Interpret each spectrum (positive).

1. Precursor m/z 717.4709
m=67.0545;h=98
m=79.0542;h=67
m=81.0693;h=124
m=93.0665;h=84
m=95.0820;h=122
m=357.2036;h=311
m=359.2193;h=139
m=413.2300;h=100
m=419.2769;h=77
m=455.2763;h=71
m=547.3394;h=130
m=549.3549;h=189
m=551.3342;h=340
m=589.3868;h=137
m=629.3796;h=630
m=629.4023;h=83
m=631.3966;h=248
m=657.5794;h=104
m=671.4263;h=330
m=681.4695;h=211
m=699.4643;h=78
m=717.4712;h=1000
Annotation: Small ions: 81.0693 C6H9+. It comes off at 21.3 min.

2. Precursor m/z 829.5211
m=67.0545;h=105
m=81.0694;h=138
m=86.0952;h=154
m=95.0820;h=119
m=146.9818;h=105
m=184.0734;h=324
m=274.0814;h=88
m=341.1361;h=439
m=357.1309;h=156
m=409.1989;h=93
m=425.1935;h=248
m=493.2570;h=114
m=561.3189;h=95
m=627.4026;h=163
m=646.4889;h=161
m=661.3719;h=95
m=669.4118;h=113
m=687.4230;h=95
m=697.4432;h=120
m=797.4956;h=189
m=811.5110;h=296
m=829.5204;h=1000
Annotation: Small ions: 81.0694 C6H9+. It comes off at 21.3 min.

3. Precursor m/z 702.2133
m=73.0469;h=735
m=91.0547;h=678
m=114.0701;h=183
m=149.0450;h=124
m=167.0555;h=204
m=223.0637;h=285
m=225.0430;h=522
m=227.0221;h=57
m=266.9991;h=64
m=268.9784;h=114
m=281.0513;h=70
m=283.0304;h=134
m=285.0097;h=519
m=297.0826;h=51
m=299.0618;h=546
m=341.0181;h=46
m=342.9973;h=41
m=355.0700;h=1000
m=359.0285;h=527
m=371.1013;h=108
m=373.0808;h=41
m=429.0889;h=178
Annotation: Likely siloxane background ion. It comes off at 21.3 min.

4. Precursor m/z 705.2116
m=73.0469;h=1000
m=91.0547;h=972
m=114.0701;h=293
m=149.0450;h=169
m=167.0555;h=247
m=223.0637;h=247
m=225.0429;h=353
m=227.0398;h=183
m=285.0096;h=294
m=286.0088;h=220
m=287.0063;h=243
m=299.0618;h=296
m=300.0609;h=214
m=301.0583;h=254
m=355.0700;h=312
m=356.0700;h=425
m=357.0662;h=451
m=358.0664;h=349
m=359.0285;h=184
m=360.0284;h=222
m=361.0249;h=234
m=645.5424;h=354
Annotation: Small ions: 167.0555 C6H7N4O2+, 149.0450 C6H5N4O+. It comes off at 21.3 min.

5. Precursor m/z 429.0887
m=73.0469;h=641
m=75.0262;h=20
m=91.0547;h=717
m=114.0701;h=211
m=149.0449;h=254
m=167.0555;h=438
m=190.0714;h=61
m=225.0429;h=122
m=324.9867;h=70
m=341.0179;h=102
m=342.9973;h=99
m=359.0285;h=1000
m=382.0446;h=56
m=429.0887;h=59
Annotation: Likely siloxane background ion. It comes off at 21.3 min.

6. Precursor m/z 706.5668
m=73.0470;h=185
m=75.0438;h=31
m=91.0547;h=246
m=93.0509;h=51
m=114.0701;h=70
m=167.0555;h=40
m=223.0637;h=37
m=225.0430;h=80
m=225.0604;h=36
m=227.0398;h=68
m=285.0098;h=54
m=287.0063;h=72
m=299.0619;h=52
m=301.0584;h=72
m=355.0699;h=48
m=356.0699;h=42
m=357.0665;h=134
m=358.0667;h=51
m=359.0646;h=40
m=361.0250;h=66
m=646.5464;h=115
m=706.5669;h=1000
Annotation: Small ions: 167.0555 C6H7N4O2+, 75.0438 C3H7O2+. It comes off at 21.3 min.

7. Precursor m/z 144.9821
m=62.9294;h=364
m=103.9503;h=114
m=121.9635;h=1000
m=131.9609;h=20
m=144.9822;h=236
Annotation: Likely inorganic or metal-containing ion. It comes off at 21.3 min.

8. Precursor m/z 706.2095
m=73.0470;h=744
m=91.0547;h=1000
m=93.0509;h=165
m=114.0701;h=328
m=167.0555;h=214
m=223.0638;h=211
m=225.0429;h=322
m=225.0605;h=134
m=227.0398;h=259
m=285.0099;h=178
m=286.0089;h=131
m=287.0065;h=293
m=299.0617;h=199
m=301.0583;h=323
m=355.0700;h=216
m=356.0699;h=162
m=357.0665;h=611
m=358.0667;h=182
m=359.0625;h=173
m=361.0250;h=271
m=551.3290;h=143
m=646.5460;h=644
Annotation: Small ions: 167.0555 C6H7N4O2+. It comes off at 21.3 min.

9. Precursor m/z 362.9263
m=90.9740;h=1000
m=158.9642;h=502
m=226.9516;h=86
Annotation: Reads as salt cluster ion (C5H5O10Na6+). It comes off at 21.3 min.

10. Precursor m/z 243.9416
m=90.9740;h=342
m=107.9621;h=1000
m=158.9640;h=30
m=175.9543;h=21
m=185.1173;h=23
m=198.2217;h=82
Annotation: Likely inorganic or metal-containing ion. It comes off at 21.4 min.

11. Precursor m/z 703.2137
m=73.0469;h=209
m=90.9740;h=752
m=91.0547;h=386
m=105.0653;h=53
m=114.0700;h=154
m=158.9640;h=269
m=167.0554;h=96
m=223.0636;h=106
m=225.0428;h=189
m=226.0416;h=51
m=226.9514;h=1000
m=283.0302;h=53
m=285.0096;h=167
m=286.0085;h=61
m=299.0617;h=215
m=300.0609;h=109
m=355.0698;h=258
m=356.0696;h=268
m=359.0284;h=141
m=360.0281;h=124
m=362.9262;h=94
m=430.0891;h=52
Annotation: Likely siloxane background ion. A better scan would help confirm this. It comes off at 21.4 min.

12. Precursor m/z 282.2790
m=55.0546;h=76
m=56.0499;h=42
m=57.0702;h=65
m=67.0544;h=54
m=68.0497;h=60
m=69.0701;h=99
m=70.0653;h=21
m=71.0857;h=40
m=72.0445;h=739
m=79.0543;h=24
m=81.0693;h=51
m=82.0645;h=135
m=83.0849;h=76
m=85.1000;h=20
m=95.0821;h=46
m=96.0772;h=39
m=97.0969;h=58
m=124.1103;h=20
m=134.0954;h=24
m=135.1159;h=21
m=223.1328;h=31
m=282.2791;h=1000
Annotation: Small ions: 83.0849 C6H11+, 82.0645 C5H8N+, 81.0693 C6H9+. It comes off at 21.4 min.

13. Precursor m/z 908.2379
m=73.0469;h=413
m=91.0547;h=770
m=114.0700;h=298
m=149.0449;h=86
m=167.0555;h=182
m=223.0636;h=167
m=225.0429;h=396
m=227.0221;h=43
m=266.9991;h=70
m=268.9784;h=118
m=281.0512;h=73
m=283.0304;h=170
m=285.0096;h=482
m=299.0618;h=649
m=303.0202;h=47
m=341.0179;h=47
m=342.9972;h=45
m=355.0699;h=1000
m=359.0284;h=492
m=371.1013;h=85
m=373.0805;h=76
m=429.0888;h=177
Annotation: Likely siloxane background ion. It comes off at 21.4 min.

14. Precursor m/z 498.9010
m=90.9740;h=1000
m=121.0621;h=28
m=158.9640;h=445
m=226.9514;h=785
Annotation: Reads as salt cluster ion (C7H3O10F6Na6+). It comes off at 21.5 min.

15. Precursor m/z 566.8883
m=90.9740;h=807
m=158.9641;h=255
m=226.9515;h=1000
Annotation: Likely inorganic or metal-containing ion. It comes off at 21.5 min.

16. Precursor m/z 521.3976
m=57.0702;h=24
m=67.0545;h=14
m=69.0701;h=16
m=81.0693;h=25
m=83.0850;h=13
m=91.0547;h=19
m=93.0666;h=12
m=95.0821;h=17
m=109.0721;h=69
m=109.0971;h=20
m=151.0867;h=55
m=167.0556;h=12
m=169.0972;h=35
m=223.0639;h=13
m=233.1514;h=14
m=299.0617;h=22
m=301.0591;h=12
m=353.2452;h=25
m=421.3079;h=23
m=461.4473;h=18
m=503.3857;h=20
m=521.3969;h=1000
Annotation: Small ions: 167.0556 C6H7N4O2+, 83.0850 C6H11+, 81.0693 C6H9+. It comes off at 21.5 min.

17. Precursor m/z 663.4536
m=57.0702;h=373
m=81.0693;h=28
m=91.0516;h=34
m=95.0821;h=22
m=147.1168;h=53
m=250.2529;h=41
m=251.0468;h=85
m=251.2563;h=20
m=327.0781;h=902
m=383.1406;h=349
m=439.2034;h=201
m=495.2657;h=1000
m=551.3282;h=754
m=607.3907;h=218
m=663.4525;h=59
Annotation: Ion formula probably C42H64O4P+. The call may need more than this one scan. It comes off at 21.5 min.

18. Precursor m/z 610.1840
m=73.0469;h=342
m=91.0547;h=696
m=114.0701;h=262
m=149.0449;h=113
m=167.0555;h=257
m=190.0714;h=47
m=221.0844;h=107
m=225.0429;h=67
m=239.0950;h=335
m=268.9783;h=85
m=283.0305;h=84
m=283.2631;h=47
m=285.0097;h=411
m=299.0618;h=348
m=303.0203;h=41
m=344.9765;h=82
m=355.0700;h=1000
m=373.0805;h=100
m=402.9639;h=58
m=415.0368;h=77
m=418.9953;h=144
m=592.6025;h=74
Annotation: Likely siloxane background ion. It comes off at 21.5 min.

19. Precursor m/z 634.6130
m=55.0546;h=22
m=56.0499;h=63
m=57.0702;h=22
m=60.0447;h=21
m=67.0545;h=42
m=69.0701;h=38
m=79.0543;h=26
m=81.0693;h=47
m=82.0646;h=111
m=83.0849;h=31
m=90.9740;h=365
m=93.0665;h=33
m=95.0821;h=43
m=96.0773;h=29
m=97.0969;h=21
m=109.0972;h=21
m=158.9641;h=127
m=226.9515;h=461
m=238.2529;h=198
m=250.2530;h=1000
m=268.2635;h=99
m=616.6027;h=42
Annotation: Ion formula C41H80NO3+; adduct and structure open. It comes off at 21.5 min.

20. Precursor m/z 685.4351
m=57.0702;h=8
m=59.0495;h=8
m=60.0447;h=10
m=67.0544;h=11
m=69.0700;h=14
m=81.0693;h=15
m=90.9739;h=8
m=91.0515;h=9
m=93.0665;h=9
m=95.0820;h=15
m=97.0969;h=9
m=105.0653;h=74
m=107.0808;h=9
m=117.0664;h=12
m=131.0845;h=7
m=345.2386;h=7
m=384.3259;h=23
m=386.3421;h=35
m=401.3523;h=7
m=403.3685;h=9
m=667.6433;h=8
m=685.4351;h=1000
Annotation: Small ions: 131.0845 C10H11+, 107.0808 C3H11N2O2+, 105.0653 C3H9N2O2+, 81.0693 C6H9+. It comes off at 21.5 min.

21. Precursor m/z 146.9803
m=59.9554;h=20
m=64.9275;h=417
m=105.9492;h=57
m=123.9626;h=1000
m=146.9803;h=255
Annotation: Likely inorganic or metal-containing ion. It comes off at 21.5 min.

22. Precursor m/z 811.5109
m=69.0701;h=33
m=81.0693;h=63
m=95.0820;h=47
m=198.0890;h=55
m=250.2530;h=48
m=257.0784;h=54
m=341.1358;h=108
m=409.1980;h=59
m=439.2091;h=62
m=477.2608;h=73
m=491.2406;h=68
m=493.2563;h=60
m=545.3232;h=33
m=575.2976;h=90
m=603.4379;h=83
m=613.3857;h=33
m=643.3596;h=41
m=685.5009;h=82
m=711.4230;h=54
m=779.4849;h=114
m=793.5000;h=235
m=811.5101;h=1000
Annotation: Small ions: 81.0693 C6H9+. It comes off at 21.5 min.

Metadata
Organism or sample type: Caenorhabditis elegans
Instrument: Q Exactive HF
Sample metadata: material: worm body (endo-metabolome); genotype: cest-33 mutant; method: positive ion mode
Dataset: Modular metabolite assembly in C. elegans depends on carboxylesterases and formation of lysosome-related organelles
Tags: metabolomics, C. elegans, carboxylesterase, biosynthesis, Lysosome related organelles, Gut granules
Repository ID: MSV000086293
